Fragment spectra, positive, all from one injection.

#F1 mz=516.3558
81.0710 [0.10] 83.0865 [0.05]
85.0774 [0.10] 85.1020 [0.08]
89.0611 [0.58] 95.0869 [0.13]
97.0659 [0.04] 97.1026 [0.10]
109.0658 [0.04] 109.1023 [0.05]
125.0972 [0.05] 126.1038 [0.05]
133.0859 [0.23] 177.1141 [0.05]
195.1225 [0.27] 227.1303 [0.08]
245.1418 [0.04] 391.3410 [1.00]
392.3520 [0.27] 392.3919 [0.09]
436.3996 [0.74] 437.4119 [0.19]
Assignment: Best ion formula, uncertain: C24H54NO8S+. This spectrum alone may not be enough to confirm it. Elutes at 359 s.

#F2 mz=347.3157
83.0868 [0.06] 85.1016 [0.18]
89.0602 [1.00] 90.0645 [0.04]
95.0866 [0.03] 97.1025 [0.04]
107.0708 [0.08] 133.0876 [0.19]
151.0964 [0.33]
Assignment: Likely 2-[2-(2-tetradecoxyethoxy)ethoxy]ethanol, CCCCCCCCCCCCCCOCCOCCOCCO or a close isomer (C20H42O4, [M+H]+). Estimated probability 0.72. Elutes at 356 s.
Peak formulas, by exact mass: m/z 151.0964 C6H15O4+; m/z 107.0708 C4H11O3+; m/z 85.1016 C6H13+
Candidates for C20H42O4 [M+H]+, with the chance of each: 2-[2-(2-tetradecoxyethoxy)ethoxy]ethanol, CCCCCCCCCCCCCCOCCOCCOCCO, p=0.72; other, p=0.28

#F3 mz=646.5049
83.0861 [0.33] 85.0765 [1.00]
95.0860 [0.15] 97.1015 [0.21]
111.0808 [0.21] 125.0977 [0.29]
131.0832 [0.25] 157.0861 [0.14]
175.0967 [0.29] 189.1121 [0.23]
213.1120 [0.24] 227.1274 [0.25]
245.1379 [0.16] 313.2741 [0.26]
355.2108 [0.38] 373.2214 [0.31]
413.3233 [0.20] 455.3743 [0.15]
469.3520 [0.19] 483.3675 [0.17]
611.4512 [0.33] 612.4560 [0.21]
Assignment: Fragments with one fitting formula: 157.0861 C8H13O3+, 111.0808 C7H11O+, 97.1015 C7H13+, 95.0860 C7H11+, 85.0765 C4H9N2+, 83.0861 C6H11+. No formula scored well. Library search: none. Elutes at 358 s.

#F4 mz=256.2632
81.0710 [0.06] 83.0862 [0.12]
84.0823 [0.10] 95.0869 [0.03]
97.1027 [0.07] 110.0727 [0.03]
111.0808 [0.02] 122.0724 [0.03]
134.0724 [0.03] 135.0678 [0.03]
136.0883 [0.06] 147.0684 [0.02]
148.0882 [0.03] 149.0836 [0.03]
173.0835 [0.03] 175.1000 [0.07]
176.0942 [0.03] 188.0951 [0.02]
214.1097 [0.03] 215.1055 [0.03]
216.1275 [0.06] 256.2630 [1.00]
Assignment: The ion is C16H34NO+. Elutes at 358 s.

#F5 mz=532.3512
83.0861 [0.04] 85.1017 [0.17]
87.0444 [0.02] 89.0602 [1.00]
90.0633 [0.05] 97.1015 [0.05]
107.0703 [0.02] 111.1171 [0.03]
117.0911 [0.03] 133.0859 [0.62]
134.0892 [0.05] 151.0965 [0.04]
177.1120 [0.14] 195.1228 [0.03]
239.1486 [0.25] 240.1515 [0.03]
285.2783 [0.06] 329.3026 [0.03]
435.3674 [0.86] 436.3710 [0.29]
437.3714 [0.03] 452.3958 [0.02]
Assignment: Tentatively CCCCCCCCCCCCCCOCCOCCOCCOCCOCCOS(=O)(=O)O or a related isomer (C24H50O9S, [M+NH4]+). Estimated probability 0.59. Elutes at 361 s.
Peak formulas, by exact mass: m/z 435.3674 C24H51O6+ (H3NO3S lost); m/z 285.2783 C18H37O2+; m/z 239.1486 C10H23O6+; m/z 177.1120 C8H17O4+; m/z 151.0965 C6H15O4+; m/z 133.0859 C6H13O3+; m/z 97.1015 C7H13+; m/z 89.0602 C4H9O2+; m/z 85.1017 C6H13+
Candidates for C24H50O9S [M+NH4]+, with the chance of each: CCCCCCCCCCCCCCOCCOCCOCCOCCOCCOS(=O)(=O)O, p=0.59; other, p=0.41

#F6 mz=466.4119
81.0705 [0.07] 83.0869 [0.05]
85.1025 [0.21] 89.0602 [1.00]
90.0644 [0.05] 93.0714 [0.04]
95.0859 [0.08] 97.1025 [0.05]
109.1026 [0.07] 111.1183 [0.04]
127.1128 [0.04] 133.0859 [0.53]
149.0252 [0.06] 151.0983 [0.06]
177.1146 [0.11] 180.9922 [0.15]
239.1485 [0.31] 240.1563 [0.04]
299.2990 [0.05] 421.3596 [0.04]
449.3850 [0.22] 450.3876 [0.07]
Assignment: Tentatively CCCCCCCCCCCCCCCOCCOCCOCCOCCOCCO or a related isomer (C25H52O6, [M+NH4]+). Estimated probability 0.52. Elutes at 354 s.
Peak formulas, by exact mass: m/z 449.3850 C25H53O6+ (NH3 lost); m/z 239.1485 C10H23O6+; m/z 95.0859 C7H11+; m/z 81.0705 C6H9+
Candidates for C25H52O6 [M+NH4]+, with the chance of each: CCCCCCCCCCCCCCCOCCOCCOCCOCCOCCO, p=0.52; other, p=0.48

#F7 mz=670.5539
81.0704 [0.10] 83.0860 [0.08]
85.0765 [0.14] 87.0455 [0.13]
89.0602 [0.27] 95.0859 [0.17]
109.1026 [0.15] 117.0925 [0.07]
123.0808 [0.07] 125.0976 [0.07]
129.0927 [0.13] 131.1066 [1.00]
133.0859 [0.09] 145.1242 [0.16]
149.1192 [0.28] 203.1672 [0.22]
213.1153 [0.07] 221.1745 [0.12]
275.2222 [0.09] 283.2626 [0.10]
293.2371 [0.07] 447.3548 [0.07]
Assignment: Fragments with one fitting formula: 133.0859 C6H13O3+, 131.1066 C7H15O2+, 95.0859 C7H11+, 89.0602 C4H9O2+, 85.0765 C4H9N2+, 83.0860 C6H11+, 81.0704 C6H9+. No formula scored well. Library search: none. Elutes at 353 s.

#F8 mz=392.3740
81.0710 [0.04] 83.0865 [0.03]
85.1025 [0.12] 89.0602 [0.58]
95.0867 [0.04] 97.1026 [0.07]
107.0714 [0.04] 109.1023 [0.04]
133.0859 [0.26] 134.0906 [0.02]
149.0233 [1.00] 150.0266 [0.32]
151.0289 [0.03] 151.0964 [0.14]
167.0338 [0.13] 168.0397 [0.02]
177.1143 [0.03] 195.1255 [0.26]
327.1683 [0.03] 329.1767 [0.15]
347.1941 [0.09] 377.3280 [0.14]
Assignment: Best ion formula, uncertain: C22H50NO4+. Elutes at 357 s.

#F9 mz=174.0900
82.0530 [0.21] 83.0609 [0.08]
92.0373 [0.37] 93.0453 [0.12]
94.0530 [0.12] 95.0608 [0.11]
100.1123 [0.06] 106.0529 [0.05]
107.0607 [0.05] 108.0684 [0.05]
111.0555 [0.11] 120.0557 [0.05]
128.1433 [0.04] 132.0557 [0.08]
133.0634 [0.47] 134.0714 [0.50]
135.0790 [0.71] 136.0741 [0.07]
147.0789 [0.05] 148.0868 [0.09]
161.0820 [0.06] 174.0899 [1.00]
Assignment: Fragments with one fitting formula: 134.0714 C7H8N3+, 132.0557 C7H6N3+, 120.0557 C6H6N3+, 107.0607 C6H7N2+, 100.1123 C6H14N+. No formula scored well. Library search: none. Elutes at 354 s.

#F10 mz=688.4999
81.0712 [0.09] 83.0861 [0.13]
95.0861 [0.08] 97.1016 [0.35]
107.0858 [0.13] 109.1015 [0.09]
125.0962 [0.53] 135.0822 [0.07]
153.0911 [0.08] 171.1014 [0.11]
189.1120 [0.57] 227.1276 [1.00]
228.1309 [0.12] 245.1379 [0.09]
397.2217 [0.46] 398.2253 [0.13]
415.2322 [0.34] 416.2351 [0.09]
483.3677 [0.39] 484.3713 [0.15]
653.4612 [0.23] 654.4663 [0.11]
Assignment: Best ion formula, uncertain: C37H70NO10+. Elutes at 357 s.
Peak formulas, by exact mass: m/z 653.4612 C37H65O9+ (H2O + NH3 lost); m/z 483.3677 C28H51O6+; m/z 415.2322 C21H35O8+; m/z 245.1379 C12H21O5+; m/z 227.1276 C12H19O4+; m/z 189.1120 C9H17O4+; m/z 171.1014 C9H15O3+; m/z 153.0911 C9H13O2+; m/z 109.1015 C8H13+; m/z 107.0858 C8H11+; m/z 97.1016 C7H13+; m/z 95.0861 C7H11+; m/z 83.0861 C6H11+

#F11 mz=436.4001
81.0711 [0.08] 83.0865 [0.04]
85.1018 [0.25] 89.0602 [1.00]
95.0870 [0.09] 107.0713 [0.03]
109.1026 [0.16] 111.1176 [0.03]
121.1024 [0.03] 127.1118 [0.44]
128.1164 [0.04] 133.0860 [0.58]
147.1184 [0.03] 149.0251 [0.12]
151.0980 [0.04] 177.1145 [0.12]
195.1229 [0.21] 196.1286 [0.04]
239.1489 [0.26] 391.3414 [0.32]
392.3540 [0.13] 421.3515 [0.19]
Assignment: Ion C24H54NO5+, likely [M+NH4]+ of C24H50O5; structure open. Estimated probability 0.80. Elutes at 359 s.
Peak formulas, by exact mass: m/z 391.3414 C22H47O5+ (C2H7N lost); m/z 195.1229 C8H19O5+; m/z 127.1118 C8H15O+; m/z 85.1018 C6H13+; m/z 83.0865 C6H11+
Candidates for C24H50O5 [M+NH4]+, with the chance of each: 2-[2-[2-(2-hexadecoxyethoxy)ethoxy]ethoxy]ethanol, CCCCCCCCCCCCCCCCOCCOCCOCCOCCO, p=0.50; other, p=0.50

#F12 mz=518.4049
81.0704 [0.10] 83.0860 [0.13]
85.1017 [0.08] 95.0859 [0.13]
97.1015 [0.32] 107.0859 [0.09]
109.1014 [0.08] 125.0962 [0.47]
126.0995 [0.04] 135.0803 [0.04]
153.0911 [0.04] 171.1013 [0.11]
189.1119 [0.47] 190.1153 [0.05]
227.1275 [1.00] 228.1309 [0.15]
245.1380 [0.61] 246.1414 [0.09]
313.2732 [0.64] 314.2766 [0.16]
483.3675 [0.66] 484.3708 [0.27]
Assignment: Best ion formula, uncertain: C28H56NO7+. Elutes at 352 s.
Peak formulas, by exact mass: m/z 483.3675 C28H51O6+ (H2O + NH3 lost); m/z 313.2732 C19H37O3+; m/z 245.1380 C12H21O5+; m/z 227.1275 C12H19O4+; m/z 189.1119 C9H17O4+; m/z 171.1013 C9H15O3+; m/z 153.0911 C9H13O2+; m/z 109.1014 C8H13+; m/z 107.0859 C8H11+; m/z 97.1015 C7H13+; m/z 95.0859 C7H11+; m/z 85.1017 C6H13+; m/z 83.0860 C6H11+; m/z 81.0704 C6H9+

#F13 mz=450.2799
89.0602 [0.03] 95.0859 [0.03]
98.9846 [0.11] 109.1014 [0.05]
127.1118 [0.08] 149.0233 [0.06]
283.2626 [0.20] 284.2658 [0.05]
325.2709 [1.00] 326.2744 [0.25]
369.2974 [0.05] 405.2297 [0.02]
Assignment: Fragments with one fitting formula: 127.1118 C8H15O+, 109.1014 C8H13+. No formula scored well. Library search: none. Elutes at 351 s.

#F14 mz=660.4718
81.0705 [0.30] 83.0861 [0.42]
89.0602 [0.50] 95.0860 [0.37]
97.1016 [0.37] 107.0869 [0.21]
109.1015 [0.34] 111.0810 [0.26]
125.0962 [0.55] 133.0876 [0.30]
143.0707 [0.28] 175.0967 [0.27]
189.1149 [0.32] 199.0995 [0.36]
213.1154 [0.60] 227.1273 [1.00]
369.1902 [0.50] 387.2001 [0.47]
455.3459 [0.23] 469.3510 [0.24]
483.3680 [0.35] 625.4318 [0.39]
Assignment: Fragments with one fitting formula: 143.0707 C7H11O3+, 111.0810 C7H11O+, 109.1015 C8H13+, 97.1016 C7H13+, 95.0860 C7H11+, 89.0602 C4H9O2+, 83.0861 C6H11+, 81.0705 C6H9+. No formula scored well. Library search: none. Elutes at 354 s.

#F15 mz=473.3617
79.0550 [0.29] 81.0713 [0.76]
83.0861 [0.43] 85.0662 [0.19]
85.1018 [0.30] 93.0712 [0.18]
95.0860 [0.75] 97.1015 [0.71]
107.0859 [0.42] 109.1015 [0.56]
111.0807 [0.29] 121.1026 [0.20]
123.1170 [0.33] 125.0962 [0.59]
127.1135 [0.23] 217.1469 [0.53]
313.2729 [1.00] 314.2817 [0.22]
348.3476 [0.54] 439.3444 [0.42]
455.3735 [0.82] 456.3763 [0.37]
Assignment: The ion is C30H49O4+. A better scan would help confirm this. Estimated probability 0.92. Elutes at 353 s.
Peak formulas, by exact mass: m/z 313.2729 C19H37O3+; m/z 123.1170 C9H15+; m/z 111.0807 C7H11O+; m/z 109.1015 C8H13+; m/z 107.0859 C8H11+; m/z 97.1015 C7H13+; m/z 95.0860 C7H11+; m/z 85.1018 C6H13+; m/z 83.0861 C6H11+; m/z 79.0550 C6H7+

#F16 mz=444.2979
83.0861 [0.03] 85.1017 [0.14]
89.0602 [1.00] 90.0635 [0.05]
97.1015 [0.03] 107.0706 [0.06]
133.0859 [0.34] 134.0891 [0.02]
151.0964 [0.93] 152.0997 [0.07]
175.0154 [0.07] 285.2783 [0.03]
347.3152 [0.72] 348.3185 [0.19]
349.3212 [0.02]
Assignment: Likely 2-[2-(2-tetradecoxyethoxy)ethoxy]ethyl hydrogen sulfate, CCCCCCCCCCCCCCOCCOCCOCCOS(=O)(=O)O or a close isomer (C20H42O7S, [M+NH4]+). Estimated probability 0.72. Elutes at 356 s.
Peak formulas, by exact mass: m/z 347.3152 C20H43O4+ (H3NO3S lost); m/z 151.0964 C6H15O4+; m/z 133.0859 C6H13O3+; m/z 107.0706 C4H11O3+; m/z 89.0602 C4H9O2+; m/z 85.1017 C6H13+
Candidates for C20H42O7S [M+NH4]+, with the chance of each: 2-[2-(2-tetradecoxyethoxy)ethoxy]ethyl hydrogen sulfate, CCCCCCCCCCCCCCOCCOCCOCCOS(=O)(=O)O, p=0.72; other, p=0.28

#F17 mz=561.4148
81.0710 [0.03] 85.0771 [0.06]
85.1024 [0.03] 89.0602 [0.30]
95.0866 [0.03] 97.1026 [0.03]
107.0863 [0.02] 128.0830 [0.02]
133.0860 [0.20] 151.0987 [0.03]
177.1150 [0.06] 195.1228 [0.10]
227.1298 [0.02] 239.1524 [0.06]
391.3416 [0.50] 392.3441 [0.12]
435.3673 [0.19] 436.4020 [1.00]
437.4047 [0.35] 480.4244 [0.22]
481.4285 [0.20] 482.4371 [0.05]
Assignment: Fragments with one fitting formula: 133.0860 C6H13O3+, 89.0602 C4H9O2+. No formula scored well. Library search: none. Elutes at 359 s.

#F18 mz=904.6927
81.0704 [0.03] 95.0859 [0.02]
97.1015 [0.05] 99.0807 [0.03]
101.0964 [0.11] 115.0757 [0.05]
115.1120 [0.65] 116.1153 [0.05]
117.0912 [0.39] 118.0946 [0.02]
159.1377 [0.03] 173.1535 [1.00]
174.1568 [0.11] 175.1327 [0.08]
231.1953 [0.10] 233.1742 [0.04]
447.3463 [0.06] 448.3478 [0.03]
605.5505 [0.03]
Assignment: Best ion formula, uncertain: C46H98NO15+. Estimated probability 0.66. Elutes at 356 s.
Peak formulas, by exact mass: m/z 447.3463 C28H47O4+; m/z 233.1742 C12H25O4+; m/z 231.1953 C13H27O3+; m/z 175.1327 C9H19O3+; m/z 173.1535 C10H21O2+; m/z 117.0912 C6H13O2+; m/z 115.1120 C7H15O+; m/z 115.0757 C6H11O2+; m/z 101.0964 C6H13O+; m/z 97.1015 C7H13+
Candidates for C46H94O15 [M+NH4]+, with the chance of each: CCCCOCC(C)OCC(C)OCC(C)OCC(C)OCC(C)OCC(C)OCC(C)OCC(C)OCC(C)OCC(C)OCC(C)OCC(C)OCC(C)OCC(C)O, p=0.43; CCCCOC(C)COC(C)COC(C)COC(C)COC(C)COC(C)COC(C)COC(C)COC(C)COC(C)COC(C)COC(C)COC(C)COC(C)CO, p=0.09; other, p=0.48

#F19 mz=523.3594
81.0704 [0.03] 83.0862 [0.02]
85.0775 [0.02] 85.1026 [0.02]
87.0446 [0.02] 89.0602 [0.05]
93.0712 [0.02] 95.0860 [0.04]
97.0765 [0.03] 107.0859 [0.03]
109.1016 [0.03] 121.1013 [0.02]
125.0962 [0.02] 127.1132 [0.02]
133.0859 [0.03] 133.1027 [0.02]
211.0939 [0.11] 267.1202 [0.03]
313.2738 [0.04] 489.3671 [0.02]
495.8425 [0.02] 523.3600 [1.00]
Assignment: Best ion formula, uncertain: C28H52NaO7+. A better scan would help confirm this. Estimated probability 0.82. Elutes at 350 s.
Peak formulas, by exact mass: m/z 523.3600 C28H52NaO7+ (precursor); m/z 313.2738 C19H37O3+; m/z 267.1202 C12H20NaO5+; m/z 211.0939 C9H16NaO4+; m/z 109.1016 C8H13+; m/z 107.0859 C8H11+; m/z 95.0860 C7H11+; m/z 87.0446 C4H7O2+; m/z 83.0862 C6H11+; m/z 81.0704 C6H9+

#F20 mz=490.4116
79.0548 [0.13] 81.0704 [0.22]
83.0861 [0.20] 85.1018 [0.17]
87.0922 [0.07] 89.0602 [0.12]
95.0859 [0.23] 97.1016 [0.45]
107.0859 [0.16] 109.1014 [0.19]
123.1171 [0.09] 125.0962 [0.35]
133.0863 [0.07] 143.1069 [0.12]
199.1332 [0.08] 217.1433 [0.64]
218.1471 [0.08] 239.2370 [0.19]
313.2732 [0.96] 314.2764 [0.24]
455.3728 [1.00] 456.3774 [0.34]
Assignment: Best ion formula, uncertain: C27H56NO6+. Elutes at 354 s.
Peak formulas, by exact mass: m/z 455.3728 C27H51O5+ (H2O + NH3 lost); m/z 313.2732 C19H37O3+; m/z 239.2370 C16H31O+; m/z 217.1433 C11H21O4+; m/z 199.1332 C11H19O3+; m/z 143.1069 C8H15O2+; m/z 123.1171 C9H15+; m/z 109.1014 C8H13+; m/z 107.0859 C8H11+; m/z 97.1016 C7H13+; m/z 95.0859 C7H11+; m/z 85.1018 C6H13+; m/z 83.0861 C6H11+; m/z 81.0704 C6H9+; m/z 79.0548 C6H7+

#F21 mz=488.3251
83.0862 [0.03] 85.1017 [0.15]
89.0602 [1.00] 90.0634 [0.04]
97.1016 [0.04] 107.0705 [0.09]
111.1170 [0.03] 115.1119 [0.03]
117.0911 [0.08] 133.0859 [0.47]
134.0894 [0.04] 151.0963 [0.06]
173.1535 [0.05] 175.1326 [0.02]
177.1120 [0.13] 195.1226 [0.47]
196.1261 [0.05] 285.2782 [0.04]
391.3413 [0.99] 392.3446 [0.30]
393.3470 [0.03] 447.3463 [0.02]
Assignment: Likely CCCCCCCCCCCCCCOCCOCCOCCOCCOS(=O)(=O)O or a close isomer (C22H46O8S, [M+NH4]+). Class: Organic sulfuric acids and derivatives. Estimated probability 0.73. Elutes at 359 s.
Peak formulas, by exact mass: m/z 391.3413 C22H47O5+ (H3NO3S lost); m/z 285.2782 C18H37O2+; m/z 195.1226 C8H19O5+; m/z 177.1120 C8H17O4+; m/z 173.1535 C10H21O2+; m/z 151.0963 C6H15O4+; m/z 133.0859 C6H13O3+; m/z 117.0911 C6H13O2+; m/z 107.0705 C4H11O3+; m/z 89.0602 C4H9O2+; m/z 85.1017 C6H13+
Candidates for C22H46O8S [M+NH4]+, with the chance of each: CCCCCCCCCCCCCCOCCOCCOCCOCCOS(=O)(=O)O, p=0.73; other, p=0.27

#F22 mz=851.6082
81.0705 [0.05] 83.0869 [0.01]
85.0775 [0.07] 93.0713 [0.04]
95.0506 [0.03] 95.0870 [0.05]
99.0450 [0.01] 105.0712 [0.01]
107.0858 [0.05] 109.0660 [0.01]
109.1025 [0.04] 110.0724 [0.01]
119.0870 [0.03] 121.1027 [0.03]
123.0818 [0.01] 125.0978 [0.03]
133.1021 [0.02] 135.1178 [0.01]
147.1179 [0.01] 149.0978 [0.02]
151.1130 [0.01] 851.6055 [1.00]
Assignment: Best ion formula, uncertain: C43H88NaO14+. This ion alone may not settle the call. Elutes at 351 s.

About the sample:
Species named by the depositors: Bike
Instrument: Q Exactive
Preparation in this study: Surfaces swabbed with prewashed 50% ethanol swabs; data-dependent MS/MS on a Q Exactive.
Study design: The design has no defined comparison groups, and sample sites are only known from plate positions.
Sample metadata: extract: 50% ethanol swab; setting: bike and helmet surfaces; material: swab of bike, helmet or lock surface
Project: Wide MS Course Human Habitat Group 1
